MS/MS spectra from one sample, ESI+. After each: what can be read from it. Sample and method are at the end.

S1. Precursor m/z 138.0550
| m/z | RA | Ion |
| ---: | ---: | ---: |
| 65.0400 | 2 |  |
| 78.0362 | 4 |  |
| 79.0437 | 4 |  |
| 92.0508 | 27 |  |
| 93.0581 | 10 | C6H7N+• |
| 94.0659 | 30 | C6H8N+ (loss of CO2) |
| 95.0709 | 2 |  |
| 96.0448 | 5 | C5H6NO+ (loss of C2H2O) |
| 110.0607 | 15 | C6H8NO+ (loss of CO) |
| 119.0354 | 5 |  |
| 120.0416 | 2 |  |
| 136.0405 | 3 |  |
| 136.0632 | 4 |  |
| 138.0552 | 100 | precursor |
-> Ion formula C7H8NO2+; adduct and structure open. This scan alone may not settle the call. It comes off at 0.2 min.

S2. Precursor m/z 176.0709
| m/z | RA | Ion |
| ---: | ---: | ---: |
| 89.0394 | 7 | C7H5+ (loss of C3H5NO2) |
| 103.0553 | 4 | C8H7+ (loss of C2H3NO2) |
| 105.0460 | 4 |  |
| 117.0342 | 5 | C8H5O+ (loss of C2H5NO) |
| 120.0833 | 4 |  |
| 130.0656 | 23 | C9H8N+ (loss of CH2O2) |
| 131.0720 | 3 |  |
| 133.0514 | 14 |  |
| 135.0450 | 6 |  |
| 147.0682 | 5 | C9H9NO+• |
| 148.0752 | 33 | C9H10NO+ (loss of CO) |
| 149.0806 | 3 |  |
| 158.0657 | 2 |  |
| 176.0714 | 100 | precursor |
-> Ion formula probably C10H10NO2+. Another ion of the same compound would help confirm this. It comes off at 0.6 min.

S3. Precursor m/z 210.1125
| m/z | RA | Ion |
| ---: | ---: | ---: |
| 97.0302 | 31 |  |
| 107.0130 | 6 |  |
| 125.0231 | 14 | C6H5O3+ (loss of C5H11N) |
| 136.1152 | 10 |  |
| 164.1072 | 100 | C10H14NO+ (loss of CH2O2) |
| 165.1085 | 7 |  |
| 210.1111 | 43 | precursor |
-> C11H16NO3+; most likely C11H15NO3 as [M+H]+. No structure assigned. It comes off at 3.9 min.
Candidates for C11H15NO3 [M+H]+, with the chance of each: 19% 2-(furan-2-yl)-2-piperidin-1-ylacetic acid, O=C(O)C(c1ccco1)N1CCCCC1 | 81% other

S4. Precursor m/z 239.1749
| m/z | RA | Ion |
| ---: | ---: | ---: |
| 69.0719 | 7 |  |
| 86.0974 | 11 | C5H12N+ |
| 112.0765 | 100 | C6H10NO+ |
| 113.0808 | 10 |  |
| 154.0882 | 10 |  |
| 155.0886 | 4 |  |
| 239.1749 | 46 | precursor |
-> Tentatively 1,3-di(piperidin-1-yl)propane-1,3-dione, O=C(CC(=O)N1CCCCC1)N1CCCCC1 (C13H22N2O2, [M+H]+). It comes off at 4.1 min.
Candidates for C13H22N2O2 [M+H]+, with the chance of each: 51% 1,3-di(piperidin-1-yl)propane-1,3-dione, O=C(CC(=O)N1CCCCC1)N1CCCCC1 | 49% other

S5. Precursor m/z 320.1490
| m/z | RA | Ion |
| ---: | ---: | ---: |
| 86.0981 | 90 |  |
| 131.0503 | 68 | C9H7O+ |
| 135.0451 | 57 |  |
| 138.0925 | 52 | C8H12NO+ |
| 149.0225 | 40 |  |
| 151.0393 | 100 | C8H7O3+ |
| 159.0450 | 84 | C10H7O2+ |
| 161.0602 | 55 | C10H9O2+ |
| 170.1167 | 60 |  |
| 187.0397 | 75 | C11H7O3+ |
| 188.0468 | 49 | C11H8O3+• |
| 189.0542 | 79 | C11H9O3+ |
| 217.0491 | 87 | C12H9O4+ |
| 302.1380 | 56 |  |
-> Tentatively O=C(C=CC(O)C(O)c1ccc2c(c1)OCO2)N1CCCCC1 (C17H21NO5, [M+H]+). It comes off at 4.3 min.
Candidates for C17H21NO5 [M+H]+, with the chance of each: 56% O=C(C=CC(O)C(O)c1ccc2c(c1)OCO2)N1CCCCC1 | 8% O=C(C(O)C(O)C=Cc1ccc2c(c1)OCO2)N1CCCCC1 | 36% other

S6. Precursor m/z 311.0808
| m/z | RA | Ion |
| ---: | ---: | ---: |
| 92.0508 | 17 |  |
| 108.0453 | 33 | C6H6NO+ |
| 127.0505 | 4 | C5H7N2O2+ |
| 141.0536 | 4 |  |
| 154.0618 | 10 | C6H8N3O2+ |
| 155.0688 | 6 |  |
| 156.0122 | 37 | C6H6NO2S+ |
| 156.0773 | 100 | C6H10N3O2+ |
| 157.0798 | 6 |  |
| 173.0585 | 6 |  |
| 218.0230 | 9 | C6H8N3O4S+ (loss of C6H7N) |
| 230.0795 | 5 |  |
| 245.1034 | 11 | C12H13N4O2+ (loss of H2O2S) |
| 311.0809 | 17 | precursor |
-> Likely Sulfadimethoxine, COc1cc(NS(=O)(=O)c2ccc(N)cc2)nc(OC)n1 (C12H14N4O4S, [M+H]+). It comes off at 4.4 min.
Candidates for C12H14N4O4S [M+H]+, with the chance of each: 79% Sulfadimethoxine, COc1cc(NS(=O)(=O)c2ccc(N)cc2)nc(OC)n1 | 9% sulphamoprine, COc1cc(OC)nc(NS(=O)(=O)c2ccc(N)cc2)n1 | 5% Sulfadoxine, COc1ncnc(NS(=O)(=O)c2ccc(N)cc2)c1OC | 7% other

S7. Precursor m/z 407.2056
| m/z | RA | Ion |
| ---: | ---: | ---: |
| 122.0361 | 5 |  |
| 133.0665 | 7 |  |
| 137.0598 | 100 | C8H9O2+ |
| 138.0649 | 8 |  |
| 151.0753 | 7 | C9H11O2+ |
| 166.0635 | 5 |  |
| 176.0816 | 5 |  |
| 177.0890 | 7 |  |
| 181.0858 | 78 | C10H13O3+ |
| 182.0894 | 11 |  |
| 189.0902 | 6 |  |
| 203.1070 | 5 | C13H15O2+ |
| 207.1006 | 10 |  |
| 356.1581 | 10 |  |
-> Ion formula probably C22H31O7+. This scan alone may not settle the call. It comes off at 4.6 min.
Candidates for C22H30O7 [M+H]+, with the chance of each: 40% COc1cc(CCC(O)CC(O)CCc2cc(OC)c(O)c(OC)c2)ccc1O | 60% other

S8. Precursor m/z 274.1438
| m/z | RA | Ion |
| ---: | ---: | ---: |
| 105.0705 | 4 | C8H9+ |
| 115.0546 | 22 | C9H7+ |
| 123.0444 | 26 | C7H7O2+ |
| 133.0648 | 16 | C9H9O+ |
| 143.0492 | 18 | C10H7O+ |
| 147.0443 | 26 | C9H7O2+ |
| 151.0995 | 8 |  |
| 152.1072 | 11 | C9H14NO+ |
| 161.0603 | 28 | C10H9O2+ |
| 164.1071 | 5 | C10H14NO+ |
| 171.0442 | 16 | C11H7O2+ |
| 189.0548 | 100 | C11H9O3+ (loss of C5H11N) |
| 190.0577 | 11 |  |
| 274.1440 | 20 | precursor |
-> Tentatively O=C(C=CC=Cc1ccc(O)c(O)c1)N1CCCCC1 (C16H19NO3, [M+H]+). It comes off at 4.8 min.
Candidates for C16H19NO3 [M+H]+, with the chance of each: 65% O=C(C=CC=Cc1ccc(O)c(O)c1)N1CCCCC1 | 3% O=C(C=CC=Cc1cccc(O)c1O)N1CCCCC1 (in silico) | 32% other

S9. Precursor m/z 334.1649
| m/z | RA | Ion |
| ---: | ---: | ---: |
| 131.0495 | 18 | C9H7O+ |
| 135.0428 | 24 |  |
| 138.0922 | 14 | C8H12NO+ |
| 149.0234 | 15 | C8H5O3+ |
| 149.0572 | 12 |  |
| 150.0287 | 17 |  |
| 159.0446 | 19 | C10H7O2+ |
| 161.0619 | 16 |  |
| 165.0553 | 100 | C9H9O3+ |
| 187.0395 | 16 | C11H7O3+ |
| 188.0470 | 18 | C11H8O3+• |
| 189.0551 | 27 | C11H9O3+ |
| 217.0501 | 18 | C12H9O4+ |
| 302.1383 | 19 |  |
-> Tentatively COC(c1ccc2c(c1)OCO2)C(O)C=CC(=O)N1CCCCC1 (C18H23NO5, [M+H]+). It comes off at 4.9 min.
Candidates for C18H23NO5 [M+H]+, with the chance of each: 56% COC(c1ccc2c(c1)OCO2)C(O)C=CC(=O)N1CCCCC1 | 44% other

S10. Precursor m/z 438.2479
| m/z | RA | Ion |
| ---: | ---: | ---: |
| 151.0758 | 100 | C9H11O2+ |
| 152.0798 | 16 |  |
| 166.0644 | 6 |  |
| 167.0710 | 4 |  |
| 179.1042 | 5 |  |
| 181.0859 | 77 | C10H13O3+ |
| 182.0899 | 8 |  |
| 195.0981 | 5 |  |
| 203.1051 | 5 |  |
| 207.0993 | 7 |  |
| 221.1171 | 5 | C13H17O3+ |
| 354.1817 | 5 |  |
| 370.1791 | 12 | C22H26O5+• |
| 385.2010 | 7 | C23H29O5+ (loss of 2 H2O + NH3) |
-> Tentatively COc1ccc(CC(CO)C(CO)Cc2cc(OC)c(OC)c(OC)c2)cc1OC (C23H32O7, [M+NH4]+). It comes off at 5.0 min.
Candidates for C23H32O7 [M+NH4]+, with the chance of each: 66% COc1ccc(CC(CO)C(CO)Cc2cc(OC)c(OC)c(OC)c2)cc1OC | 34% other

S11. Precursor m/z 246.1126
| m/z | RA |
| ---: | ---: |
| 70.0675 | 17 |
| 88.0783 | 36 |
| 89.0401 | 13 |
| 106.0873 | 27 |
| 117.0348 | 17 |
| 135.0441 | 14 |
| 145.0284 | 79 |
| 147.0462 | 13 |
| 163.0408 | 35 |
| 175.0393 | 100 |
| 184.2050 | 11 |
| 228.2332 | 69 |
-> Ion formula probably C14H16NO3+. This spectrum alone may not be enough to confirm it. It comes off at 5.1 min.

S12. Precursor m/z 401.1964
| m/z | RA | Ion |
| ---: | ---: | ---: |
| 131.0520 | 3 |  |
| 145.0299 | 8 |  |
| 148.0549 | 3 |  |
| 151.0396 | 3 |  |
| 151.0755 | 17 | C9H11O2+ |
| 161.0588 | 3 |  |
| 163.0415 | 5 |  |
| 166.0622 | 5 |  |
| 175.0391 | 39 | C10H7O3+ |
| 176.0433 | 4 |  |
| 181.0855 | 100 | C10H13O3+ |
| 182.0900 | 13 |  |
| 246.1126 | 6 |  |
| 260.1298 | 3 |  |
-> C23H29O6+; most likely C23H28O6 as [M+H]+. No structure assigned. It comes off at 5.4 min.

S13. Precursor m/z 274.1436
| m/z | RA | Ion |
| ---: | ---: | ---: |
| 124.0764 | 21 | C7H10NO+ |
| 131.0503 | 2 |  |
| 135.0442 | 100 |  |
| 136.0477 | 9 |  |
| 139.0995 | 4 |  |
| 161.0601 | 2 |  |
| 274.1437 | 21 | precursor |
-> Likely Piperamide-C5:1, O=C(C=CCCc1ccc2c(c1)OCO2)N1CCCC1 (C16H19NO3, [M+H]+). Likely class: Benzodioxoles. It comes off at 5.5 min.
Candidates for C16H19NO3 [M+H]+, with the chance of each: 71% Piperamide-C5:1, O=C(C=CCCc1ccc2c(c1)OCO2)N1CCCC1 | 29% other

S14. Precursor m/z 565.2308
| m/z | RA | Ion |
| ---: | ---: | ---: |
| 294.1100 | 100 | C16H17NNaO3+ |
| 295.1136 | 20 |  |
| 296.1176 | 2 |  |
| 312.1203 | 16 |  |
| 313.1233 | 2 |  |
| 435.6666 | 3 |  |
| 436.1687 | 3 |  |
-> Ion formula probably C32H34N2NaO6+. It comes off at 5.6 min.

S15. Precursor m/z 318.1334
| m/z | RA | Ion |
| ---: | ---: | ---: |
| 103.0563 | 5 |  |
| 131.0493 | 9 | C9H7O+ |
| 135.0441 | 8 |  |
| 147.0440 | 4 | C9H7O2+ |
| 149.0235 | 70 | C8H5O3+ |
| 149.0613 | 4 |  |
| 150.0278 | 7 |  |
| 159.0441 | 8 | C10H7O2+ |
| 168.1019 | 4 | C9H14NO2+ |
| 177.0548 | 29 | C10H9O3+ |
| 201.0546 | 14 | C12H9O3+ |
| 205.0496 | 100 | C11H9O4+ |
| 206.0531 | 9 |  |
| 272.1285 | 10 | C16H18NO3+ (loss of CH2O2) |
-> Tentatively Piperodione, O=C(CCC(=O)c1ccc2c(c1)OCO2)C(=O)N1CCCCC1 (C17H19NO5, [M+H]+). It comes off at 5.6 min.
Candidates for C17H19NO5 [M+H]+, with the chance of each: 56% Piperodione, O=C(CCC(=O)c1ccc2c(c1)OCO2)C(=O)N1CCCCC1 | 3% CC(C)C(NC(=O)C=CC=Cc1ccc2c(c1)OCO2)C(=O)O | 41% other

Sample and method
Source given for the study: food metagenome
Mass spectrometer: maXis
Method: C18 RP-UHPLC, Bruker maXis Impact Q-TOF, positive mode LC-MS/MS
Extract: ethanol
Material: food and beverage
Project: Global Foodomics dataset 3500
Accession: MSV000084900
